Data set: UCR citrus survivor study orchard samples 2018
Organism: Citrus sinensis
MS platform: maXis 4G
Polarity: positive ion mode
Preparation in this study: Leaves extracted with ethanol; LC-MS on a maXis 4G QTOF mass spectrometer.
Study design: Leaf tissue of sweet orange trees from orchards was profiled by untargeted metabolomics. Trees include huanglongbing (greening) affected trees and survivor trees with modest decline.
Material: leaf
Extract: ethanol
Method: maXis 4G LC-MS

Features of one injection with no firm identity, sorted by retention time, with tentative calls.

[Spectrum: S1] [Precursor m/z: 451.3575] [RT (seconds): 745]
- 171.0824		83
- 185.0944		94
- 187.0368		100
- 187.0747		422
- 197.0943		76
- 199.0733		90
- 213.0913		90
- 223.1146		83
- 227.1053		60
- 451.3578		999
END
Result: Ion formula probably C31H47O2+. Likely class: Prenol lipids. Estimated probability 0.86.
Annotated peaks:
  185.0944 = C13H13O+
  187.0747 = C12H11O2+
  197.0943 = C14H13O+
  199.0733 = C13H11O2+
  213.0913 = C14H13O2+
  227.1053 = C15H15O2+
  451.3578 = C31H47O2+ precursor
Possible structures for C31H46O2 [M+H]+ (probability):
  Phylloquinone, CC(=CCC1=C(C)C(=O)c2ccccc2C1=O)CCCC(C)CCCC(C)CCCC(C)C (0.26)
  Cc1c2c(c3ccccc3c1O)OC(C)(CCCC(C)CCCC(C)CCCC(C)C)C=C2 (0.13)
  CC(=CCCC1=Cc2ccccc2C(=O)C1=O)CCCC(C)CCCC(C)CCCC(C)C (0.08)
  C=CC(C)(CCCC(C)CCCC(C)CCCC(C)C)C1=C(C)C(=O)c2ccccc2C1=O (0.06)
  CC(=CCCC1=CC(=O)c2ccccc2C1=O)CCCC(C)CCCC(C)CCCC(C)C (0.05)
  something else (0.42)

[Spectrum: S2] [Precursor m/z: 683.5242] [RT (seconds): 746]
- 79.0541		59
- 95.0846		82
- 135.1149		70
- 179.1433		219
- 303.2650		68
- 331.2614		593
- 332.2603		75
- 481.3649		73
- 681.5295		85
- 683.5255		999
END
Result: Ion formula probably C43H71O6+. A better scan would help confirm this. Estimated probability 0.82.
Annotated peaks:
  79.0541 = C6H7+
  95.0846 = C7H11+
  179.1433 = C12H19O+
  331.2614 = C22H35O2+
  481.3649 = C32H49O3+
  683.5255 = C43H71O6+ precursor

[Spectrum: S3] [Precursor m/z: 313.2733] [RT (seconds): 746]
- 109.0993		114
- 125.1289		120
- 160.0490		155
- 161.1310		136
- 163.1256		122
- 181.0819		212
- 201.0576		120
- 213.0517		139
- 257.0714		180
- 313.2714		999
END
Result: Ion formula probably C19H37O3+.

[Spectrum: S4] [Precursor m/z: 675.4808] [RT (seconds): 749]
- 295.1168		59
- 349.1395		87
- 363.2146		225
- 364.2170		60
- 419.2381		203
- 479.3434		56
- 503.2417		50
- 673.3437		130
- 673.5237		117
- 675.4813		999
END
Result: Ion formula probably C38H68NaO8+.

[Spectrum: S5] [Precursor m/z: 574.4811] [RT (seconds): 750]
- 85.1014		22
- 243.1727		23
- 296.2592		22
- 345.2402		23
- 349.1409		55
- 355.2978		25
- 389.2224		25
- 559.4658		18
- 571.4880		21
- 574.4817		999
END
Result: Ion formula probably C36H64NO4+. A better scan would help confirm this.

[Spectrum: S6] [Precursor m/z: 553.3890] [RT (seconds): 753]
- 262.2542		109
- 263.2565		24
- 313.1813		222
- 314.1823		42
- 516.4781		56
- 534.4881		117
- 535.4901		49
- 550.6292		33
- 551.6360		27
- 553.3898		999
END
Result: The ion is C30H58NaO5S+. This ion alone may not settle the call.

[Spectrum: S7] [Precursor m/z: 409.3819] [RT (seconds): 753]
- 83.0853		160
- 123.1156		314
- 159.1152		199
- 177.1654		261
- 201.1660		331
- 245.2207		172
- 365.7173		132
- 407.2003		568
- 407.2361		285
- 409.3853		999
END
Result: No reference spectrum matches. No formula scored well. Fragments with one fitting formula: 123.1156 C9H15+, 83.0853 C6H11+.

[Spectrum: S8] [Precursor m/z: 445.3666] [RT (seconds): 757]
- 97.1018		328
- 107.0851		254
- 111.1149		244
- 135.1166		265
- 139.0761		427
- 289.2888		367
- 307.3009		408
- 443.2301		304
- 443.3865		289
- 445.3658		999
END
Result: The ion is C29H49O3+. A better scan would help confirm this.

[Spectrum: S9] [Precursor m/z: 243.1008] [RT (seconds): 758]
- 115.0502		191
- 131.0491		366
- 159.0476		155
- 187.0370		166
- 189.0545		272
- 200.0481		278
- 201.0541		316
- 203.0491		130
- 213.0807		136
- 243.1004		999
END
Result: The ion is C15H15O3+.

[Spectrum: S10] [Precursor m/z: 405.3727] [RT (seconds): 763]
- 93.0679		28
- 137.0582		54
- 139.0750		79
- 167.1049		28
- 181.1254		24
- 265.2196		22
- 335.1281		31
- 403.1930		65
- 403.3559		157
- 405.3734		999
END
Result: Ion formula probably C27H49O2+.

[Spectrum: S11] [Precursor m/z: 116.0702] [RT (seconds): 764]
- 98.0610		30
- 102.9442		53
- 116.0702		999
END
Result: Ion formula probably C5H10NO2+. A better scan would help confirm this.

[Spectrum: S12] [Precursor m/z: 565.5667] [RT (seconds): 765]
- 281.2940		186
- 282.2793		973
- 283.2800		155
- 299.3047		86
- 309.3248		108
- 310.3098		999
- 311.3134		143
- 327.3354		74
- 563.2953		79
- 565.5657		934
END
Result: Likely N-[2-(hexadecanoylamino)ethyl]octadecanamide, CCCCCCCCCCCCCCCCCC(=O)NCCNC(=O)CCCCCCCCCCCCCCC or a close isomer (C36H72N2O2, [M+H]+). Estimated probability 0.72.
Annotated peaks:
  281.2940 = C18H37N2+
  282.2793 = C18H36NO+
  299.3047 = C18H39N2O+
  309.3248 = C20H41N2+
  310.3098 = C20H40NO+
  327.3354 = C20H43N2O+
  565.5657 = C36H73N2O2+ precursor
Possible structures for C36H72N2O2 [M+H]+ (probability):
  N-[2-(hexadecanoylamino)ethyl]octadecanamide, CCCCCCCCCCCCCCCCCC(=O)NCCNC(=O)CCCCCCCCCCCCCCC (0.72)
  something else (0.28)

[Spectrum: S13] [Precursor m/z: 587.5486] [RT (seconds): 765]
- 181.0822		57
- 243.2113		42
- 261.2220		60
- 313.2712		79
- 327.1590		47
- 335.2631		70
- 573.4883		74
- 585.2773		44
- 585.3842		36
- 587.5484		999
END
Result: Ion formula probably C36H72N2NaO2+. This ion alone may not settle the call.

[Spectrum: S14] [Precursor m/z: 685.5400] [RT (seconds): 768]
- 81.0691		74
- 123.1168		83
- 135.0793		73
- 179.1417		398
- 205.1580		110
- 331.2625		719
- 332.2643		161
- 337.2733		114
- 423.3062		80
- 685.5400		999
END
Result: Ion formula probably C43H73O6+.
Annotated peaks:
  81.0691 = C6H9+
  123.1168 = C9H15+
  135.0793 = C9H11O+
  179.1417 = C12H19O+
  205.1580 = C14H21O+
  331.2625 = C22H35O2+
  337.2733 = C21H37O3+
  423.3062 = C25H43O5+
  685.5400 = C43H73O6+ precursor

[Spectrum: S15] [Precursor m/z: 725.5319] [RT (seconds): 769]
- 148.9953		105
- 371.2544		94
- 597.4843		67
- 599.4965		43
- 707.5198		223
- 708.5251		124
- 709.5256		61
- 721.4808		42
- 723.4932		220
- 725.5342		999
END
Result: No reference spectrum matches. No formula scored well. Precursor loses H2O to 707.5198.
